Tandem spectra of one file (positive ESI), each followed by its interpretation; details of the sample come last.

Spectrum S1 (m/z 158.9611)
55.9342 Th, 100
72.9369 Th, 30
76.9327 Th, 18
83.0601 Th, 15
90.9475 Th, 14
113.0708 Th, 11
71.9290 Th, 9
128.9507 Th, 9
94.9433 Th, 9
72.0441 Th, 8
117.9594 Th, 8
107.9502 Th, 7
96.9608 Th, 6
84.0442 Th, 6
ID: Reads as inorganic or metal-containing ion. Estimated probability 0.80. RT 4.0 min.

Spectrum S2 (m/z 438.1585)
130.0499 Th, 100 "C5H8NO3+"
84.0442 Th, 26 "C4H6NO+"
211.1119 Th, 24 "C15H15O+"
70.0649 Th, 23 "C4H8N+"
137.0959 Th, 22 "C9H13O+"
109.1010 Th, 21 "C8H13+"
229.1235 Th, 20
121.1012 Th, 18 "C9H13+"
245.0995 Th, 16 "C15H17OS+"
74.0599 Th, 13 "C3H8NO+"
213.1277 Th, 12 "C15H17O+"
183.1172 Th, 12 "C14H15+"
107.0854 Th, 11 "C8H11+"
88.0391 Th, 11 "C3H6NO2+"
ID: Likely formula C21H27NO7S ([M+H]+, ion C21H28NO7S+). Class: Carboxylic acids and derivatives. Estimated probability 0.81. RT 4.1 min.

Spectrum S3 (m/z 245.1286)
70.0649 Th, 100 "C4H8N+"
121.0841 Th, 43
71.0683 Th, 40
120.0807 Th, 29 "C8H10N+"
155.0770 Th, 14
154.0735 Th, 12 "C7H10N2O2+•"
98.0599 Th, 12 "C5H8NO+"
173.1158 Th, 6
99.0631 Th, 4
86.0962 Th, 4
200.1281 Th, 3
218.1378 Th, 3
131.0498 Th, 2
ID: [M+H]+ of C14H16N2O2; probably cyclo(L-Phe-D-Pro), O=C1NC(Cc2ccccc2)C(=O)N2CCCC12 or a near isomer. Class: Carboxylic acids and derivatives. Estimated probability 0.88. RT 4.2 min.
Chance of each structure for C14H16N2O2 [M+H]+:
- cyclo(L-Phe-D-Pro), O=C1NC(Cc2ccccc2)C(=O)N2CCCC12 0.88
- none of these 0.12

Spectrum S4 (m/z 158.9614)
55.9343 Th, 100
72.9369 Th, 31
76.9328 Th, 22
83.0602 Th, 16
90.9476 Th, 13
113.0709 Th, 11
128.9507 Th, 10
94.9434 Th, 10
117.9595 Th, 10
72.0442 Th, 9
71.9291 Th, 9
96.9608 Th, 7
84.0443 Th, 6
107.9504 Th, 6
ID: Reads as inorganic or metal-containing ion. Estimated probability 0.80. RT 4.2 min.

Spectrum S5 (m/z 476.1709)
359.0923 Th, 100 "C22H15O5+"
74.0598 Th, 84 "C3H8NO+"
118.0862 Th, 60 "C5H12NO2+"
86.0961 Th, 36 "C5H12N+"
72.0806 Th, 18 "C4H10N+"
70.0651 Th, 11 "C4H8N+"
331.0972 Th, 9 "C21H15O4+"
84.0444 Th, 8 "C4H6NO+"
476.1743 Th, 8 "C27H26NO7+ precursor"
87.0996 Th, 8
201.1235 Th, 8
84.0806 Th, 7 "C5H10N+"
294.9149 Th, 6
102.0549 Th, 6 "C4H8NO2+"
ID: Ion formula probably C27H26NO7+. Estimated probability 0.68. RT 4.2 min.
Chance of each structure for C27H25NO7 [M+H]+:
- CNC1CC(c2c(O)c3c(c4c(O)cc(C)cc24)C(=O)c2cccc(C=O)c2C3=O)OC(C)C1O (in silico) 0.12
- CNC1C(O)C(C)OC(c2cccc3c(O)c4c(=O)oc5ccc(C)c6c5c4c(c23)CC6=O)C1O (in silico) 0.03
- none of these 0.85

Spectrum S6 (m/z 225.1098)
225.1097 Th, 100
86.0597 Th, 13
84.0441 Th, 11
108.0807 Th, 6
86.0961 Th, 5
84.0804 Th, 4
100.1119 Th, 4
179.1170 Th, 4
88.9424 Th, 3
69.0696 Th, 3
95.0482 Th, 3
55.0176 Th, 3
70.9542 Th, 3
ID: Fragments with one fitting formula: 108.0807 C7H10N+, 86.0961 C5H12N+, 86.0597 C4H8NO+, 84.0804 C5H10N+, 69.0696 C5H9+, 55.0176 C3H3O+. Possible markers: 86.0961 (leucine or isoleucine immonium), 84.0804 (lysine or pipecolate immonium). RT 4.3 min.

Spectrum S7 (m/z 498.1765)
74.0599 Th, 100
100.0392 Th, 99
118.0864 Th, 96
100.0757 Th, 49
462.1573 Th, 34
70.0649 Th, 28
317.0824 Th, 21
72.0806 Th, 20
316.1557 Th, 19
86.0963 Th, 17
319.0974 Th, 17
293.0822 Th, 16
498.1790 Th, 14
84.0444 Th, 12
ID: Fragments with one fitting formula: 118.0864 C5H12NO2+, 100.0757 C5H10NO+, 100.0392 C4H6NO2+, 86.0963 C5H12N+, 84.0444 C4H6NO+, 74.0599 C3H8NO+, 72.0806 C4H10N+, 70.0649 C4H8N+. Possible markers: 86.0963 (leucine or isoleucine immonium), 70.0649 (proline immonium). RT 4.3 min.

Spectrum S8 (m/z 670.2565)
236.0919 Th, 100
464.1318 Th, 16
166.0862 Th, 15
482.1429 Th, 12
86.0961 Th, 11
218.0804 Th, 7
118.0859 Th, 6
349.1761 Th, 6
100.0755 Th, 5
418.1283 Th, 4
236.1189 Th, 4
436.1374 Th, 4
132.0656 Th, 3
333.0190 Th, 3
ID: Fragments with one fitting formula: 166.0862 C9H12NO2+, 118.0859 C5H12NO2+, 86.0961 C5H12N+. RT 4.3 min.

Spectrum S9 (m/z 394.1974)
120.0807 Th, 100 "C8H10N+"
86.0961 Th, 44 "C5H12N+"
72.0805 Th, 40 "C4H10N+"
84.0806 Th, 23 "C5H10N+"
206.1180 Th, 22 "C12H16NO2+"
74.0599 Th, 18 "C3H8NO+"
70.0649 Th, 18 "C4H8N+"
182.0818 Th, 17 "C9H12NO3+"
126.0910 Th, 17 "C7H12NO+"
394.1976 Th, 17 "C19H28N3O6+ precursor"
136.0754 Th, 15 "C8H10NO+"
217.0976 Th, 15 "C12H13N2O2+"
235.1074 Th, 13 "C12H15N2O3+"
162.1277 Th, 12 "C11H16N+"
ID: Likely formula C19H27N3O6 ([M+H]+, ion C19H28N3O6+). Estimated probability 0.83. RT 4.3 min.
Chance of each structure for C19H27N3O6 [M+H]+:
- Phe-Asp-Leu, CC(C)CC(NC(=O)C(CC(=O)O)NC(=O)C(N)Cc1ccccc1)C(=O)O 0.08
- Phe-Asp-Ile, CCC(C)C(NC(=O)C(CC(=O)O)NC(=O)C(N)Cc1ccccc1)C(=O)O 0.06
- Leu-Phe-Asp, CC(C)CC(N)C(=O)NC(Cc1ccccc1)C(=O)NC(CC(=O)O)C(=O)O 0.05
- Asp-Phe-Leu, CC(C)CC(NC(=O)C(Cc1ccccc1)NC(=O)C(N)CC(=O)O)C(=O)O 0.05
- none of these 0.76

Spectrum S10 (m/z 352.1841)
239.1006 Th, 100 "C9H16N2NaO4+"
140.0318 Th, 37 "C4H7NNaO3+"
352.1834 Th, 17 "C15H27N3NaO5+ precursor"
74.0597 Th, 12 "C3H8NO+"
109.1012 Th, 10 "C8H13+"
193.0954 Th, 9 "C8H14N2NaO2+"
70.0649 Th, 6 "C4H8N+"
158.0806 Th, 5 "C7H12NO3+"
123.0150 Th, 5
207.1756 Th, 4
ID: Ion formula probably C15H27N3NaO5+. A better scan would help confirm this. Estimated probability 0.80. RT 4.3 min.

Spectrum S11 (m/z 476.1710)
359.0910 Th, 100 "C22H15O5+"
74.0596 Th, 41 "C3H8NO+"
118.0858 Th, 28 "C5H12NO2+"
331.0966 Th, 7 "C21H15O4+"
476.1707 Th, 5 "C27H26NO7+ precursor"
86.0960 Th, 4 "C5H12N+"
70.0647 Th, 3
317.0818 Th, 2
313.0858 Th, 2
ID: Ion formula probably C27H26NO7+. Estimated probability 0.68. RT 4.4 min.
Chance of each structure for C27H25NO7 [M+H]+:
- CNC1CC(c2c(O)c3c(c4c(O)cc(C)cc24)C(=O)c2cccc(C=O)c2C3=O)OC(C)C1O (in silico) 0.12
- CNC1C(O)C(C)OC(c2cccc3c(O)c4c(=O)oc5ccc(C)c6c5c4c(c23)CC6=O)C1O (in silico) 0.03
- none of these 0.85

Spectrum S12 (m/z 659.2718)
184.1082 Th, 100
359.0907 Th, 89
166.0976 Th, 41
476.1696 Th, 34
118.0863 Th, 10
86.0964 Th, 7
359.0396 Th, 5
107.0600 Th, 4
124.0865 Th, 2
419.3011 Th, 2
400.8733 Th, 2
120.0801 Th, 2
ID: Fragments with one fitting formula: 166.0976 C8H12N3O+, 118.0863 C5H12NO2+, 86.0964 C5H12N+. Candidate ion formulas, none certain: C35H39N4O9+ (score 0.32, explains 91%). RT 4.4 min.

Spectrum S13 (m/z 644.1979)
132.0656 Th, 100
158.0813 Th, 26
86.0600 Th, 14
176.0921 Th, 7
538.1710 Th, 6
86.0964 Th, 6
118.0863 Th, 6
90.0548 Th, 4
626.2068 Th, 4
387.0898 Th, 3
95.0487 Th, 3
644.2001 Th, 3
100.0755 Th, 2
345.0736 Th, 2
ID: Fragments with one fitting formula: 158.0813 C7H12NO3+, 132.0656 C5H10NO3+, 118.0863 C5H12NO2+, 86.0964 C5H12N+, 86.0600 C4H8NO+. RT 4.4 min.

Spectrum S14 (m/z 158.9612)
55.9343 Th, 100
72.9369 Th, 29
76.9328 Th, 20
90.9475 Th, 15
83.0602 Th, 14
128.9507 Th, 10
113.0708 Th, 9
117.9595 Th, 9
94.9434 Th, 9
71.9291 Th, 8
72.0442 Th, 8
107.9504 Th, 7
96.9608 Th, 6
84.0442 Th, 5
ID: Reads as inorganic or metal-containing ion. Estimated probability 0.80. RT 4.4 min.

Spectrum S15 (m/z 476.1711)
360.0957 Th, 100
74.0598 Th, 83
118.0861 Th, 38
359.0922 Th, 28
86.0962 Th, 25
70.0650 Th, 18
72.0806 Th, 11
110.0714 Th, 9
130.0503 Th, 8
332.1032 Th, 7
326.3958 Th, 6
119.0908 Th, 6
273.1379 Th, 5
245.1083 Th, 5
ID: Fragments with one fitting formula: 130.0503 C5H8NO3+, 118.0861 C5H12NO2+, 110.0714 C5H8N3+, 86.0962 C5H12N+, 74.0598 C3H8NO+, 72.0806 C4H10N+, 70.0650 C4H8N+. Possible markers: 86.0962 (leucine or isoleucine immonium), 70.0650 (proline immonium). RT 4.5 min.

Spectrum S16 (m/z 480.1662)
158.1176 Th, 100 "C8H16NO2+"
86.0962 Th, 18 "C5H12N+"
74.0597 Th, 16 "C3H8NO+"
271.2024 Th, 14
118.0862 Th, 12 "C5H12NO2+"
70.0649 Th, 9 "C4H8N+"
84.0443 Th, 5 "C4H6NO+"
72.0805 Th, 5 "C4H10N+"
192.1019 Th, 5 "C11H14NO2+"
90.0544 Th, 4 "C3H8NO2+"
173.0929 Th, 4
319.0604 Th, 4
100.0755 Th, 4
462.1527 Th, 3
ID: Likely formula C26H25NO8 ([M+H]+, ion C26H26NO8+). Class: Angucyclines. A better scan would help confirm this. Estimated probability 0.89. RT 4.5 min.

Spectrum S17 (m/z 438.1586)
130.0500 Th, 100 "C5H8NO3+"
84.0442 Th, 24 "C4H6NO+"
211.1119 Th, 23 "C15H15O+"
74.0599 Th, 21 "C3H8NO+"
137.0960 Th, 19 "C9H13O+"
70.0650 Th, 16 "C4H8N+"
229.1234 Th, 16
121.1010 Th, 13 "C9H13+"
245.0994 Th, 13 "C15H17OS+"
109.1012 Th, 13 "C8H13+"
88.0389 Th, 11 "C3H6NO2+"
213.1284 Th, 11
257.1180 Th, 11 "C16H17O3+"
110.0713 Th, 11
ID: Likely formula C21H27NO7S ([M+H]+, ion C21H28NO7S+). Estimated probability 0.80. RT 4.5 min.

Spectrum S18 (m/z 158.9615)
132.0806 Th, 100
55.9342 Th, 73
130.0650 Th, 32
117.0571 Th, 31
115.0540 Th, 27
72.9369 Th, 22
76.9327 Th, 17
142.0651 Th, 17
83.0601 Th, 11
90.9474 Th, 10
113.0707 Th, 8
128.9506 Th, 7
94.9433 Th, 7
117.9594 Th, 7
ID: Reads as inorganic or metal-containing ion. A better scan would help confirm this. Estimated probability 0.78. RT 4.5 min.

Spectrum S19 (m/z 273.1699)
71.0489 Th, 100 "C4H7O+"
81.0697 Th, 23 "C6H9+"
85.0647 Th, 20 "C5H9O+"
67.0540 Th, 17 "C5H7+"
57.0334 Th, 13 "C3H5O+"
131.0702 Th, 12 "C6H11O3+"
79.0540 Th, 10 "C6H7+"
107.0854 Th, 9 "C8H11+"
69.0697 Th, 8 "C5H9+"
87.0438 Th, 7 "C4H7O2+"
86.0964 Th, 6
97.1009 Th, 6 "C7H13+"
95.0858 Th, 5 "C7H11+"
125.0957 Th, 5 "C8H13O+"
ID: Likely formula C14H24O5 ([M+H]+, ion C14H25O5+). Estimated probability 0.82. RT 4.6 min.
Chance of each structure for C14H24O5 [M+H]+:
- CC(=O)C=CCCC(C)OC1OC(C)C(O)CC1O 0.50
- CC12CC(O)C(C3OCCCC3O)OC1CCCO2 0.04
- none of these 0.46

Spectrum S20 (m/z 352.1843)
239.1007 Th, 100 "C9H16N2NaO4+"
253.1162 Th, 35 "C10H18N2NaO4+ (loss of C5H9NO)"
352.1854 Th, 25 "C15H27N3NaO5+ precursor"
74.0597 Th, 19 "C3H8NO+"
120.0807 Th, 8 "C8H10N+"
84.0807 Th, 5 "C5H10N+"
98.0215 Th, 5 "C2H5NNaO2+"
86.0958 Th, 4 "C5H12N+"
80.0496 Th, 4 "C5H6N+"
132.8512 Th, 4
ID: Ion formula probably C15H27N3NaO5+. Estimated probability 0.71. RT 4.6 min.

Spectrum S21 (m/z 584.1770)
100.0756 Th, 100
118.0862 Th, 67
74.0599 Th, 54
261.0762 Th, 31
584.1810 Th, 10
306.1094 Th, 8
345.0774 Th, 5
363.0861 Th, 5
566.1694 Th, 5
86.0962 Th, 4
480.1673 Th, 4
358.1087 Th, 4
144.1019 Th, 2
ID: Fragments with one fitting formula: 118.0862 C5H12NO2+, 100.0756 C5H10NO+, 74.0599 C3H8NO+. RT 4.6 min.

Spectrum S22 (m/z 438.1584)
130.0498 Th, 100 "C5H8NO3+"
211.1121 Th, 21 "C15H15O+"
84.0441 Th, 17 "C4H6NO+"
137.0961 Th, 16 "C9H13O+"
109.1009 Th, 13 "C8H13+"
121.1011 Th, 12 "C9H13+"
245.0999 Th, 12 "C15H17OS+"
213.1277 Th, 11 "C15H17O+"
88.0390 Th, 11 "C3H6NO2+"
229.1228 Th, 10 "C15H17O2+"
183.1171 Th, 10 "C14H15+"
107.0853 Th, 9 "C8H11+"
257.1180 Th, 9 "C16H17O3+"
74.0598 Th, 7 "C3H8NO+"
ID: Likely formula C21H27NO7S ([M+H]+, ion C21H28NO7S+). Class: Carboxylic acids and derivatives. Estimated probability 0.82. RT 4.6 min.

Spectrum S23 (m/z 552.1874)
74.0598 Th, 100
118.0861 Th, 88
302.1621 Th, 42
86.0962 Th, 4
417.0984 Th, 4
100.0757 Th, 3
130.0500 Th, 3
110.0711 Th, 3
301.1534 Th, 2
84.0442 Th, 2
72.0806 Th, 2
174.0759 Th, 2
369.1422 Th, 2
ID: Fragments with one fitting formula: 118.0861 C5H12NO2+, 74.0598 C3H8NO+. RT 4.6 min.

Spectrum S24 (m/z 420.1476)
74.0598 Th, 100 "C3H8NO+"
118.0861 Th, 81 "C5H12NO2+"
130.0499 Th, 56 "C5H8NO3+"
156.1385 Th, 25 "C9H18NO+"
84.0441 Th, 18 "C4H6NO+"
211.1120 Th, 16 "C15H15O+"
195.1163 Th, 16 "C15H15+"
183.1169 Th, 12 "C14H15+"
257.1182 Th, 11
213.1274 Th, 10 "C15H17O+"
86.0961 Th, 10 "C5H12N+"
110.0711 Th, 10
209.0966 Th, 10 "C15H13O+"
70.0649 Th, 10 "C4H8N+"
ID: Ion formula probably C21H26NO6S+. A better scan would help confirm this. Estimated probability 0.77. RT 4.7 min.

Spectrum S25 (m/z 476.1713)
359.0921 Th, 100 "C22H15O5+"
74.0598 Th, 44 "C3H8NO+"
118.0861 Th, 28 "C5H12NO2+"
331.0974 Th, 8 "C21H15O4+"
476.1725 Th, 4 "C27H26NO7+ precursor"
317.0820 Th, 2
ID: Ion formula probably C27H26NO7+. Estimated probability 0.68. RT 4.7 min.
Chance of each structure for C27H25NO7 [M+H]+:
- CNC1CC(c2c(O)c3c(c4c(O)cc(C)cc24)C(=O)c2cccc(C=O)c2C3=O)OC(C)C1O (in silico) 0.12
- CNC1C(O)C(C)OC(c2cccc3c(O)c4c(=O)oc5ccc(C)c6c5c4c(c23)CC6=O)C1O (in silico) 0.03
- none of these 0.85

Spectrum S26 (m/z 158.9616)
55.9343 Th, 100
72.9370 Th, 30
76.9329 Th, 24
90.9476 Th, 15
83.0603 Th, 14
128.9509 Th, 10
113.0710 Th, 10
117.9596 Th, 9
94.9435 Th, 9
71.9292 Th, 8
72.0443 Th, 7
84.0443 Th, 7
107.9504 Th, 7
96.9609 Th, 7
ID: Reads as inorganic or metal-containing ion. Estimated probability 0.80. RT 4.7 min.

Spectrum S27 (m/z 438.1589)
130.0500 Th, 100 "C5H8NO3+"
211.1124 Th, 21 "C15H15O+"
137.0963 Th, 18 "C9H13O+"
121.1012 Th, 16 "C9H13+"
84.0443 Th, 15 "C4H6NO+"
245.1002 Th, 15 "C15H17OS+"
109.1012 Th, 14 "C8H13+"
213.1280 Th, 13 "C15H17O+"
88.0392 Th, 11 "C3H6NO2+"
307.1011 Th, 11
229.1233 Th, 10
183.1173 Th, 10 "C14H15+"
257.1178 Th, 9 "C16H17O3+"
107.0855 Th, 9 "C8H11+"
ID: Likely formula C21H27NO7S ([M+H]+, ion C21H28NO7S+). Class: Carboxylic acids and derivatives. Estimated probability 0.81. RT 4.8 min.

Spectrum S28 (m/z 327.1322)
230.0788 Th, 100 "C11H13NNaO3+ (loss of C5H7NO)"
138.0526 Th, 42 "C5H9NNaO2+"
327.1318 Th, 35 "C16H20N2NaO4+ precursor"
196.0942 Th, 10 "C8H15NNaO3+"
70.0650 Th, 5 "C4H8N+"
172.0403 Th, 4
212.0679 Th, 4
120.0809 Th, 3
230.0521 Th, 2
86.0966 Th, 2
ID: [M+Na]+ of C16H20N2O4; probably CC(=O)NC(Cc1ccccc1)C(=O)N1CCCC1C(=O)O or a near isomer. Class: Carboxylic acids and derivatives. Estimated probability 0.72. RT 4.8 min.
Chance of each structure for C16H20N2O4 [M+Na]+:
- CC(=O)NC(Cc1ccccc1)C(=O)N1CCCC1C(=O)O 0.72
- none of these 0.28

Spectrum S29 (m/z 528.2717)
206.1174 Th, 100 "C12H16NO2+"
207.1208 Th, 92
208.1232 Th, 50
208.0970 Th, 27 "C11H14NO3+"
135.0676 Th, 15 "C8H9NO+•"
86.0960 Th, 12 "C5H12N+"
371.1888 Th, 8
187.0714 Th, 8 "C7H11N2O4+"
136.0732 Th, 7
72.0804 Th, 6 "C4H10N+"
74.0595 Th, 6 "C3H8NO+"
370.1843 Th, 6
102.0548 Th, 5 "C4H8NO2+"
118.0854 Th, 5 "C5H12NO2+"
ID: Ion formula probably C28H38N3O7+. A better scan would help confirm this. Estimated probability 0.79. RT 4.8 min.
Chance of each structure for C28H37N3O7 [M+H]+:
- CCN(C(=O)C(Cc1ccccc1)NC(=O)OC(C)(C)C)C(C(=O)NCC(=O)OC)c1ccc(O)c(C)c1 0.13
- none of these 0.87

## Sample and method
Sample origin: Amycolatopsis japonicum
Acquired on: Orbitrap ID-X
Study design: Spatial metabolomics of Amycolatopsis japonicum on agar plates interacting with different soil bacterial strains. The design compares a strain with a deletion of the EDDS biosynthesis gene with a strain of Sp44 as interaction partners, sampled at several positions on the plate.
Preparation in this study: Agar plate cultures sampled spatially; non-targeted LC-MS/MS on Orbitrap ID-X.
Setting: agar plate
Genotype: EDDS gene deletion mutant
Data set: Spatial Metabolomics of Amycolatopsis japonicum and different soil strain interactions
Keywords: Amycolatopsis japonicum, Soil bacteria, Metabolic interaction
